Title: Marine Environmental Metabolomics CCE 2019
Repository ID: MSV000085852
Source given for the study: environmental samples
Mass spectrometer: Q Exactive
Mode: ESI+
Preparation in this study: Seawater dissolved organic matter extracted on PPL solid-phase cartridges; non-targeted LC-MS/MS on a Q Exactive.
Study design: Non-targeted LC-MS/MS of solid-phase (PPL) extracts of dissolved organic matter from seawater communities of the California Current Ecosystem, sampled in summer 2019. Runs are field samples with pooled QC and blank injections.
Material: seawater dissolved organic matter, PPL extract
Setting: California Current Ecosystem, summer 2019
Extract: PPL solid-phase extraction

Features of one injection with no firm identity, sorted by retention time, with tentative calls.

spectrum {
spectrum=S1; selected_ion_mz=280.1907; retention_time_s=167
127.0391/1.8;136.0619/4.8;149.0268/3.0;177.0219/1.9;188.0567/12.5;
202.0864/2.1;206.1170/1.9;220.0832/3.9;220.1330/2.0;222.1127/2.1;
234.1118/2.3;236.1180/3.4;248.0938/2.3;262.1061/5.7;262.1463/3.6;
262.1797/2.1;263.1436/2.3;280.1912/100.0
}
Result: Best ion formula, uncertain: C16H26NO3+.

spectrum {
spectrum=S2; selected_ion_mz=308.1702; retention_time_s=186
111.0444/19.5 [C6H7O2+];113.0602/23.8 [C6H9O2+];126.0551/39.6 [C6H8NO2+];134.0598/19.3 [C8H8NO+];150.0547/19.8 [C8H8NO2+];
152.0706/29.2 [C8H10NO2+];170.1174/19.7 [C9H16NO2+];182.0816/42.7;194.0805/22.6;212.0910/19.0;
226.1064/19.0;244.1181/30.7 [C11H18NO5+];258.1340/22.7 [C12H20NO5+];262.1042/23.1;276.1449/100.0 [C12H22NO6+];
290.1042/36.3;290.1409/35.8;291.1339/46.4
}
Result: Best ion formula, uncertain: C13H26NO7+. This ion alone may not settle the call. Confidence 0.79.

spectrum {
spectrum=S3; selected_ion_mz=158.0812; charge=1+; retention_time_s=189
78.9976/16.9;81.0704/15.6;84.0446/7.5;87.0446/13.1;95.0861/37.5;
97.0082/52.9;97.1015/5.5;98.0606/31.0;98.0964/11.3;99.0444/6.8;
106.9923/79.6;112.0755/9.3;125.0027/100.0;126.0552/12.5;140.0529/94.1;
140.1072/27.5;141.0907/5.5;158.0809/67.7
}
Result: Ion formula C7H12NO3+; adduct and structure open.

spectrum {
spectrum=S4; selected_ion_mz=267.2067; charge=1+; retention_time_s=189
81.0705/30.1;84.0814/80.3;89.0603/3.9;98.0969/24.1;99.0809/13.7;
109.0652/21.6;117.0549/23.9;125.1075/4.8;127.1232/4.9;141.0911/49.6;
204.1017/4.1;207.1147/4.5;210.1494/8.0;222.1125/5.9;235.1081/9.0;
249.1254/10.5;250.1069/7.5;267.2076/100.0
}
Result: Ranked ion formulas (unconfirmed): C15H27N2O2+, score 0.55. Under C15H27N2O2+: fragments: 210.1494 C12H20NO2+, 141.0911 C8H13O2+, 127.1232 C7H15N2+, 125.1075 C7H13N2+, 109.0652 C7H9O+, 99.0809 C6H11O+, 98.0969 C6H12N+, 84.0814 C5H10N+, 81.0705 C6H9+. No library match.

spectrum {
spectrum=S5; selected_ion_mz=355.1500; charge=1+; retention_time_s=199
157.1013/20.3 [C12H13+];159.0804/21.0 [C11H11O+];173.0960/20.1 [C12H13O+];231.1001/28.8;273.1129/28.6;
277.1168/29.5;291.1267/27.3;292.1169/23.6;295.1279/19.7;305.1116/28.9;
309.1432/21.4;319.1233/28.6;320.1147/32.9 [C16H18NO6+];323.1239/51.2 [C15H19N2O6+];323.1609/31.2;
337.1376/71.2;338.1234/53.6 [C16H20NO7+];355.1495/100.0 [C16H23N2O7+ precursor]
}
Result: Ion formula C16H23N2O7+; adduct and structure open. This ion alone may not settle the call. Confidence 0.97.

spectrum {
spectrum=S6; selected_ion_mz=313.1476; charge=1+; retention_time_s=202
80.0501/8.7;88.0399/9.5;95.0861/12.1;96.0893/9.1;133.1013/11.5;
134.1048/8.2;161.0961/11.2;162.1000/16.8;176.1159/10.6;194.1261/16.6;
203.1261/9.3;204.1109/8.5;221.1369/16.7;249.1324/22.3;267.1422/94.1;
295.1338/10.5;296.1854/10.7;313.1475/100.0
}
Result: Best ion formula, uncertain: C15H22NO6+. The selected precursor is its M+1 isotope peak.

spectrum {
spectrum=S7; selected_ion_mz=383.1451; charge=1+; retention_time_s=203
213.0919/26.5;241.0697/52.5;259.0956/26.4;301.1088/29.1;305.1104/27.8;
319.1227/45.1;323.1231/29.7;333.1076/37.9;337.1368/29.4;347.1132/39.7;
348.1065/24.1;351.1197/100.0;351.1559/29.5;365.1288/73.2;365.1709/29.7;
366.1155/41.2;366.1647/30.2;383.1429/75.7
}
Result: Neutral losses: CH4O to 351.1197. Formula: undetermined. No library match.

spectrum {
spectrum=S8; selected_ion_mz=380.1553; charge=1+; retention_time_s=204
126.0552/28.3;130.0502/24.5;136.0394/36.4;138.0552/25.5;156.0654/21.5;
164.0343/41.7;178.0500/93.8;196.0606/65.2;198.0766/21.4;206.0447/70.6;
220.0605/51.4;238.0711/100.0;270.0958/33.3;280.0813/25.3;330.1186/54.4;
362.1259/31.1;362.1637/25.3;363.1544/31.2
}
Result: Small ions: 138.0552 C7H8NO2+, 130.0502 C5H8NO3+, 126.0552 C6H8NO2+. Formula: undetermined. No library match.

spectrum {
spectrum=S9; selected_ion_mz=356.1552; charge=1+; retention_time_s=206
87.0447/3.9;89.0603/16.5 [C4H9O2+];99.0446/4.1 [C5H7O2+];100.0762/5.8;127.0393/12.2 [C6H7O3+];
145.0858/6.2 [C7H13O3+];169.0502/3.7;181.0722/4.0 [C6H13O6+];194.1038/100.0 [C7H16NO5+];208.1189/3.7;
236.1134/6.3 [C9H18NO6+];239.0548/5.4 [C11H11O6+];321.0975/6.1;321.1346/6.1;324.1049/3.6;
338.1250/5.6;339.1098/6.1;339.1479/4.3
}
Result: Best ion formula, uncertain: C13H26NO10+. This scan alone may not settle the call. Confidence 0.89.

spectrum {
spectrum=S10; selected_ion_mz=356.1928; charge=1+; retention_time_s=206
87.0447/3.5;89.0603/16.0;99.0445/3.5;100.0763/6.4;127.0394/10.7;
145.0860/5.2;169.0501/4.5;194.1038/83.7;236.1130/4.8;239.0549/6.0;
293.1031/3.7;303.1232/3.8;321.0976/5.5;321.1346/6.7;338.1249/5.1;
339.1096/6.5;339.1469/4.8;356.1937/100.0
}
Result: Small ions: 127.0394 C6H7O3+, 100.0763 C5H10NO+, 89.0603 C4H9O2+. Formula: undetermined. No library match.

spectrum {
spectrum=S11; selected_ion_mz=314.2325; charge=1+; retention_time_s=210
79.0548/8.2 [C6H7+];81.0705/10.5 [C6H9+];85.0654/100.0 [C5H9O+];93.0704/23.1 [C7H9+];95.0860/19.6 [C7H11+];
103.0758/8.2 [C5H11O2+];107.0859/14.9 [C8H11+];111.0808/18.6 [C7H11O+];119.0858/11.9 [C9H11+];121.1014/34.1 [C9H13+];
123.0807/7.8 [C8H11O+];133.1013/14.0 [C10H13+];139.1117/10.1 [C9H15O+];145.1012/8.6 [C11H13+];161.0961/8.2 [C11H13O+];
279.1230/10.5;296.1142/10.3;297.1357/8.7
}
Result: Likely formula C17H28O4 ([M+NH4]+, ion C17H32NO4+). Confidence 0.85.

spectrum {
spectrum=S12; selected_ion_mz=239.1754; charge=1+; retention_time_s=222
85.0766/10.2 [C4H9N2+];87.0447/2.1;133.1012/1.8;151.0757/1.8;171.1129/58.9 [C8H15N2O2+];
179.0680/2.6;179.0834/1.9;193.0849/2.4;207.0791/2.8;221.1179/1.8;
239.1754/100.0 [C13H23N2O2+ precursor]
}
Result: Best ion formula, uncertain: C13H23N2O2+. This ion alone may not settle the call. Confidence 0.56.

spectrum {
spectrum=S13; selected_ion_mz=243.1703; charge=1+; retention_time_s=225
86.0970/20.3 [C5H12N+];130.0864/100.0 [C6H12NO2+];243.1716/11.3 [C12H23N2O3+ precursor]
}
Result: Best ion formula, uncertain: C12H23N2O3+. Confidence 0.66.

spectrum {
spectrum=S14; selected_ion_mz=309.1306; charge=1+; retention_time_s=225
120.0810/5.7 [C8H10N+];150.0776/100.0 [C6H8N5+];161.0961/3.0;203.1052/3.3;218.1174/4.0;
245.1189/3.4;246.1124/6.4;249.1231/6.4;263.1366/3.9;264.1235/3.8;
277.1189/11.5;277.1542/3.6;291.1325/9.4;291.1711/4.4;292.1172/10.3
}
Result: Likely formula C12H16N6O4 ([M+H]+, ion C12H17N6O4+). Confidence 0.71.

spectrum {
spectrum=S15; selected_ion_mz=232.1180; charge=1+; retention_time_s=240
100.0761/27.8 [C5H10NO+];115.0756/4.3 [C6H11O2+];140.0706/13.3 [C7H10NO2+];144.0655/8.1 [C6H10NO3+];155.0702/6.3 [C8H11O3+];
168.0654/100.0 [C8H10NO3+];200.0916/3.0
}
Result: Likely formula C10H17NO5 ([M+H]+, ion C10H18NO5+). Confidence 0.87.

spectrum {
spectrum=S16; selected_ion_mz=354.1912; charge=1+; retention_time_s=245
94.0656/13.3 [C6H8N+];95.0860/12.5 [C7H11+];102.0554/34.3 [C4H8NO2+];154.0863/9.5 [C8H12NO2+];214.1066/6.2;
234.1486/6.0 [C14H20NO2+];262.1088/6.5;273.1122/6.5 [C16H17O4+];276.1238/7.6 [C15H18NO4+];291.1239/6.5 [C16H19O5+];
294.1703/25.7 [C16H24NO4+];304.1188/6.0;319.1185/15.3;322.1295/11.7;336.1078/8.5;
336.1452/16.1;337.1310/18.0;354.1914/100.0 [C18H28NO6+ precursor]
}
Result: Best ion formula, uncertain: C18H28NO6+. Confidence 0.76.

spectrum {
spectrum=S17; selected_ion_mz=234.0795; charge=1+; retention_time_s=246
80.0501/7.5 [C5H6N+];84.0450/22.3 [C4H6NO+];86.9905/4.6 [C3H3OS+];97.0112/8.0 [C5H5S+];99.0445/7.4 [C5H7O2+];
114.0376/8.7 [C5H8NS+];116.0710/8.1 [C5H10NO2+];117.0701/7.1 [C9H9+];119.0163/4.9 [C4H7O2S+];131.0163/19.9 [C5H7O2S+];
142.0322/100.0 [C6H8NOS+];160.1121/64.5;170.0270/11.4 [C7H8NO2S+];174.0571/5.5;202.0533/12.5 [C8H12NO3S+];
202.1227/4.8;217.0530/25.1 [C9H13O4S+];234.0793/35.0 [C9H16NO4S+ precursor]
}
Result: Likely formula C9H15NO4S ([M+H]+, ion C9H16NO4S+). Class: Carboxylic acids and derivatives. Confidence 0.84.

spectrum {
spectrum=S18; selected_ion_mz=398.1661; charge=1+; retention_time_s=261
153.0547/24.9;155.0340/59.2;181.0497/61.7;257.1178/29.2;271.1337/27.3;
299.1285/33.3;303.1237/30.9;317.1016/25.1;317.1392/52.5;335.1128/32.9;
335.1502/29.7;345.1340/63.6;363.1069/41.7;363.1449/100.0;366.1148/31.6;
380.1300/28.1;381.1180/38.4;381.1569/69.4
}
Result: Best ion formula, uncertain: C15H28NO11+. This scan alone may not settle the call. Some main peaks are unassigned, so the spectrum may be mixed.

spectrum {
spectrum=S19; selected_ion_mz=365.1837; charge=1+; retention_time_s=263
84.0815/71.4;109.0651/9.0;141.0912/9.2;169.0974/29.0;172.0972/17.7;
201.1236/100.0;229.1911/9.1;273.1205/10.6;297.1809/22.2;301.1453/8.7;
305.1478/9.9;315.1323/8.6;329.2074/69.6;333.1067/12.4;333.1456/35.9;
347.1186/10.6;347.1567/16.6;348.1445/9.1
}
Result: Neutral losses: HCl to 329.2074. Small ions: 109.0651 C7H9O+, 84.0815 C5H10N+. Formula: undetermined. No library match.

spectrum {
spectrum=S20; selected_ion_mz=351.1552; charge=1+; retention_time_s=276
157.1012/5.9 [C12H13+];199.1112/5.9;227.1061/6.1;245.1188/5.6 [C15H17O3+];259.1062/8.4;
273.1170/6.9;277.1185/21.4 [C14H17N2O4+];287.1325/9.1;291.1339/21.9 [C15H19N2O4+];301.1167/7.7;
305.1411/7.5;315.1235/6.1;319.1287/39.1 [C16H19N2O5+];319.1659/14.7;323.1602/85.4 [C16H23N2O5+];
333.1403/16.5;334.1288/6.6 [C17H20NO6+];351.1544/100.0 [C17H23N2O6+ precursor]
}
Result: Best ion formula, uncertain: C17H23N2O6+. Confidence 0.75.

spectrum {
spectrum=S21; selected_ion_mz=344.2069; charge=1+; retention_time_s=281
81.0705/75.6 [C6H9+];99.0810/37.5 [C6H11O+];101.0602/49.2 [C5H9O2+];109.0652/56.8 [C7H9O+];141.0911/100.0 [C8H13O2+];
203.1070/16.8;216.1236/25.3 [C10H18NO4+];231.1013/16.2 [C14H15O3+];249.1127/18.8 [C14H17O4+];263.1280/23.5 [C15H19O4+];
277.1074/14.1;281.1021/14.5;281.1385/16.2 [C15H21O5+];291.1230/25.4;295.1182/14.8;
309.0970/19.3;309.1335/48.4;327.1435/24.1
}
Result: Best ion formula, uncertain: C17H30NO6+. Confidence 0.82.

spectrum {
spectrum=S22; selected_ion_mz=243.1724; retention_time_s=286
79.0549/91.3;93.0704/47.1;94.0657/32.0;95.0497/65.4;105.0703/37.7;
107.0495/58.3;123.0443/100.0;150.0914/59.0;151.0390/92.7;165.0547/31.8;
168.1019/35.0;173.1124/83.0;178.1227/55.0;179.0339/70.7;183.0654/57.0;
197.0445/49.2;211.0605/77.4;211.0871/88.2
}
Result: Small ions: 107.0495 C7H7O+, 105.0703 C8H9+, 95.0497 C6H7O+, 94.0657 C6H8N+, 93.0704 C7H9+, 79.0549 C6H7+. Formula: undetermined. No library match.

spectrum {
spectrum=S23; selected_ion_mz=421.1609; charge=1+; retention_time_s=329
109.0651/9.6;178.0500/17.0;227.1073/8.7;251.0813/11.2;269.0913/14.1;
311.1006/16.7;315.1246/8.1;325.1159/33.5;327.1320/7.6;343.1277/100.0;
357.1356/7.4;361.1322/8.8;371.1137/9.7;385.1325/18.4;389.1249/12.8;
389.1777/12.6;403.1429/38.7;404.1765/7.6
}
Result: Small ions: 109.0651 C7H9O+. Formula: undetermined. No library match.

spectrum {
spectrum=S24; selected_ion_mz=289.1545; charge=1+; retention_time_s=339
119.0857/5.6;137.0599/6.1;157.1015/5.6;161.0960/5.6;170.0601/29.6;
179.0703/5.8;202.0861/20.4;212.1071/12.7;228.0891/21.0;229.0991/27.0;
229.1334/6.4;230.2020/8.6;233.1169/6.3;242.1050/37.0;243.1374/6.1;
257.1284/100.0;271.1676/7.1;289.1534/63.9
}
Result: Neutral losses: CH4O to 257.1284. Ranked ion formulas (unconfirmed): C16H21N2O3+, score 0.58. The first would be C16H20N2O3 as [M+H]+. Under C16H21N2O3+: peaks explained: 257.1284 C15H17N2O2+, 233.1169 C14H17O3+, 229.1334 C14H17N2O+, 212.1071 C14H14NO+, 202.0861 C12H12NO2+, 179.0703 C10H11O3+, 170.0601 C11H8NO+, 161.0960 C11H13O+, 157.1015 C12H13+, 137.0599 C8H9O2+, 119.0857 C9H11+. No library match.

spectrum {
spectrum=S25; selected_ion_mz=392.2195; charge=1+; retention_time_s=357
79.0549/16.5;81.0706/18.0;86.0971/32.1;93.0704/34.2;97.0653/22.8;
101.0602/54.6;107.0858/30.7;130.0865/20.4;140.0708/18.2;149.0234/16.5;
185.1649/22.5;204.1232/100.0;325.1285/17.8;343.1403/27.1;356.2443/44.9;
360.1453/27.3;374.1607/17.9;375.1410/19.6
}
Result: Neutral losses: HCl to 356.2443. Small ions: 130.0865 C6H12NO2+, 107.0858 C8H11+, 101.0602 C5H9O2+, 97.0653 C6H9O+, 93.0704 C7H9+, 86.0971 C5H12N+, 81.0706 C6H9+, 79.0549 C6H7+. Formula: undetermined. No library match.
